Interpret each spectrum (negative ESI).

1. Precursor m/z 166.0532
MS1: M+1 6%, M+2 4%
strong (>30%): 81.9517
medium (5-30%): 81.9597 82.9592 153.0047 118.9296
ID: Reads as inorganic or metal-containing ion. Confidence 0.80. Observed at 2.6 min. Collision energy 35.

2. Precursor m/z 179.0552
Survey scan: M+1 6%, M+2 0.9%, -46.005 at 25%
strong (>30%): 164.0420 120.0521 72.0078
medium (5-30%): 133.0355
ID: Ion formula C6H11O6-; adduct and structure open. A better scan would help confirm this. Some main peaks are unassigned, so the spectrum may be mixed. Observed at 5.9 min. Collision energy 35.

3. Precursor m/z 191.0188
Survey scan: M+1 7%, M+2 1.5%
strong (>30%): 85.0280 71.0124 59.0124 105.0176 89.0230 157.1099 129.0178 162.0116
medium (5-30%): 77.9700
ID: Ion formula C6H7O7-; adduct and structure open. A better scan would help confirm this. Some main peaks are unassigned, so the spectrum may be mixed. Observed at 6.3 min. Collision energy 35.

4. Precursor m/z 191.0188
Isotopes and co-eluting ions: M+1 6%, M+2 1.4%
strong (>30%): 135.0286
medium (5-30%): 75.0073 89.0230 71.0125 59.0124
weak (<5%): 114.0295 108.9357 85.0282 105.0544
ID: Ion formula C6H7O7-; adduct and structure open. A better scan would help confirm this. Observed at 6.8 min. Collision energy 35.

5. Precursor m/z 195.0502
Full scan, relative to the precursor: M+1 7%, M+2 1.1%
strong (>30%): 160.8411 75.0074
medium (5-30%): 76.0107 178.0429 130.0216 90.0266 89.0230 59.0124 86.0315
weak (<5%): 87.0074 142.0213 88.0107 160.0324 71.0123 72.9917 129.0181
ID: Ion formula C6H11O7-; adduct and structure open. Some main peaks are unassigned, so the spectrum may be mixed. Observed at 7.0 min. Collision energy 35.

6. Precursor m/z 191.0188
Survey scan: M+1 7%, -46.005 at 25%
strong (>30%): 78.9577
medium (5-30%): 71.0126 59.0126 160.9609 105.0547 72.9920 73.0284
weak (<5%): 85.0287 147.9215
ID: Ion formula C6H7O7-; adduct and structure open. A better scan would help confirm this. Some main peaks are unassigned, so the spectrum may be mixed. Observed at 7.2 min. Collision energy 35.

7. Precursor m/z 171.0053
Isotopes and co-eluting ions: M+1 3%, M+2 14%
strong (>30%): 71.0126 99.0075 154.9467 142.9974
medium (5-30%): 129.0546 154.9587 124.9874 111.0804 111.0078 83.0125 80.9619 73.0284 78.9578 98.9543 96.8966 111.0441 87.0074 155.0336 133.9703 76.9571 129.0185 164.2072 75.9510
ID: Ion formula C3H8O6P-; adduct and structure open. A better scan would help confirm this. Some main peaks are unassigned, so the spectrum may be mixed. Observed at 7.5 min. Collision energy 35.

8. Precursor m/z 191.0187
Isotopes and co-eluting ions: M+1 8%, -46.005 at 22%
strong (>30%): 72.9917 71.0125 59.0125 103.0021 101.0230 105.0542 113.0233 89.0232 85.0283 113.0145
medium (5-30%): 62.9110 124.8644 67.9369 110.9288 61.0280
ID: Tentative composition C6H7O7-. Observed at 7.6 min. Collision energy 35.

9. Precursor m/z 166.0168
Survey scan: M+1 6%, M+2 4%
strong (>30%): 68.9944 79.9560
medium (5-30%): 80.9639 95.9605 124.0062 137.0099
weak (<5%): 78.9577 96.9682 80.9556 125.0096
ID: Ion formula C4H8NO4S-; adduct and structure open. A better scan would help confirm this. Some main peaks are unassigned, so the spectrum may be mixed. Observed at 8.1 min. Collision energy 35.

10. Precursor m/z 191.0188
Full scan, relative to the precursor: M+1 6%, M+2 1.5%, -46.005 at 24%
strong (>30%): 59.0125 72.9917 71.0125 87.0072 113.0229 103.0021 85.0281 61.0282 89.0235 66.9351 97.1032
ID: Tentative composition C6H7O7-. Observed at 8.2 min. Collision energy 35.

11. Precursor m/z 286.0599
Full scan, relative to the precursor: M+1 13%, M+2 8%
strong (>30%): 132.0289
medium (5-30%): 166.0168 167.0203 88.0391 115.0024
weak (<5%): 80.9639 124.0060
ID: Tentative composition C8H16NO8S-. A better scan would help confirm this. Observed at 8.4 min. Collision energy 35.

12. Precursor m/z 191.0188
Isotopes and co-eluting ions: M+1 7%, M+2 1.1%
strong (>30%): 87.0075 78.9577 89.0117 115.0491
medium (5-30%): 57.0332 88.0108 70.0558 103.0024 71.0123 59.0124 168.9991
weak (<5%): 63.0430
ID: Ion C6H7O7-, likely [M-H]- of C6H8O7; structure open. Some main peaks are unassigned, so the spectrum may be mixed. Observed at 8.6 min. Collision energy 35.

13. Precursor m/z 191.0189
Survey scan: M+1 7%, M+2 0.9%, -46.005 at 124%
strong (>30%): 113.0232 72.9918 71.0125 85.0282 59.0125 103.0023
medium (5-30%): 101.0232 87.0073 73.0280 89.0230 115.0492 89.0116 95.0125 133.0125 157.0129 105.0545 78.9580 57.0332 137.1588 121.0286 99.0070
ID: Tentative composition C6H7O7-. Observed at 9.1 min. Collision energy 35.

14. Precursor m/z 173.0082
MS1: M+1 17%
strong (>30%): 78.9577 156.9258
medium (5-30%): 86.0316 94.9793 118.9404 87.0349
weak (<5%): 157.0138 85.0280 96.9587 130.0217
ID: Tentative composition C6H5O6-. A better scan would help confirm this. Some main peaks are unassigned, so the spectrum may be mixed. Observed at 10.8 min. Collision energy 35.

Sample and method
Organism or sample type: Mus musculus
Mass spectrometer: Thermo Q Exactive Orbitrap
Study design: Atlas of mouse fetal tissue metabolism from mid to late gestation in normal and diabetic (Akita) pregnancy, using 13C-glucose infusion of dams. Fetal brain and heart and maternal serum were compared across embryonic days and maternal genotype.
Genotype: Akita diabetic dam
Treatment: 13C-glucose infusion of dam for 3 hours
Material: fetal heart
Health: diabetic pregnancy (hyperglycemic)
Time: embryonic day 15
Title: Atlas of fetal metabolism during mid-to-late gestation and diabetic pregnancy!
